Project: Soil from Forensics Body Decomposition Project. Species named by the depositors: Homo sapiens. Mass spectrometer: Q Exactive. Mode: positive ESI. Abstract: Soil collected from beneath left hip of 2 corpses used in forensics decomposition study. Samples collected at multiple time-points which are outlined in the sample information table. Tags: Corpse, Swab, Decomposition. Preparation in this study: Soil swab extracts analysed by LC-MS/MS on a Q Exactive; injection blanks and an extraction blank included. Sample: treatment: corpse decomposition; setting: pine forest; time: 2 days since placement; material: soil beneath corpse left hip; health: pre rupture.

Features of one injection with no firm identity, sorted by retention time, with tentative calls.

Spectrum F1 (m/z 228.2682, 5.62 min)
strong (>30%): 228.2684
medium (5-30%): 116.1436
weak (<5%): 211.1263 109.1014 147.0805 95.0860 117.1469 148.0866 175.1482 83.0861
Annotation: Composition C15H34N+; not identified further. A better scan would help confirm this. Estimated probability 0.96.

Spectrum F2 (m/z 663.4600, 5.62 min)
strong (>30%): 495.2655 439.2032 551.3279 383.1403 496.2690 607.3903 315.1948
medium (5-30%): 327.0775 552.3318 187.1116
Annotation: Unknown.

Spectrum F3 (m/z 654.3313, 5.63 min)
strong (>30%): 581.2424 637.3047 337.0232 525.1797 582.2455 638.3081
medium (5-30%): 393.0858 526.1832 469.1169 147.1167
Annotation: Losses from the precursor: NH3 to 637.3047. Tentatively CC(C)(C)c1ccc(OP2(=O)OCC3(CO2)COP(=O)(Oc2ccc(C(C)(C)C)cc2C(C)(C)C)OC3)c(C(C)(C)C)c1 (C33H50O8P2, [M+NH4]+). Estimated probability 0.63.
Ranked candidates for C33H50O8P2 [M+NH4]+: 0.63 CC(C)(C)c1ccc(OP2(=O)OCC3(CO2)COP(=O)(Oc2ccc(C(C)(C)C)cc2C(C)(C)C)OC3)c(C(C)(C)C)c1; 0.37 something else

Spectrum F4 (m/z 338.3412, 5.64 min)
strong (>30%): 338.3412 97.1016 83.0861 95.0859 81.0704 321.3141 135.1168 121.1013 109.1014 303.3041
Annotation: Losses from the precursor: H2O + NH3 to 303.3041. C22H44NO+; most likely C22H43NO as [M+H]+. No structure assigned. Estimated probability 0.96.

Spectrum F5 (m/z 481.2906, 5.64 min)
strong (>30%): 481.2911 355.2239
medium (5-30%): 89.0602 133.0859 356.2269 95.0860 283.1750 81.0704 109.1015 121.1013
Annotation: C28H42NaO5+; most likely C28H42O5 as [M+Na]+. No structure assigned. A better scan would help confirm this. Estimated probability 0.71.
Ranked candidates for C28H42O5 [M+Na]+: 0.14 Chaxine B, CC(C)C(C)C=CC(C)C1CCC2C(=CC(=O)OC3(C)CCC(O)CC3=O)C(=O)CCC21C; 0.86 something else

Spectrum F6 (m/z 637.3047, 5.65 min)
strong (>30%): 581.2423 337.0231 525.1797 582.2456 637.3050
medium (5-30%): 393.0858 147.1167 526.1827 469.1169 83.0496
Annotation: Losses from the precursor: C4H8 to 581.2423. Ion formula probably C33H51O8P2+. Estimated probability 0.58.
Ranked candidates for C33H50O8P2 [M+H]+: 0.47 CC(C)(C)c1ccc(OP2(=O)OCC3(CO2)COP(=O)(Oc2ccc(C(C)(C)C)cc2C(C)(C)C)OC3)c(C(C)(C)C)c1; 0.53 something else

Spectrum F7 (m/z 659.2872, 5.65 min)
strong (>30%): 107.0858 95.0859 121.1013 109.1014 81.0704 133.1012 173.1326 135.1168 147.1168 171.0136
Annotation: Tentatively CC(C)(C)c1ccc(OP2(=O)OCC3(CO2)COP(=O)(Oc2ccc(C(C)(C)C)cc2C(C)(C)C)OC3)c(C(C)(C)C)c1 (C33H50O8P2, [M+Na]+). This ion alone may not settle the call. Estimated probability 0.60.

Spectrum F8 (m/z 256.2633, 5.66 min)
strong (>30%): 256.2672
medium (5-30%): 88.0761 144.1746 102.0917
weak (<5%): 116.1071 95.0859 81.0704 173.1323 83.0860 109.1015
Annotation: Fragments with one fitting formula: 144.1746 C9H22N+, 102.0917 C5H12NO+, 88.0761 C4H10NO+. Formula candidates: C16H34NO+ (79% of fragment height). If right, neutral C16H33NO, [M+H]+.
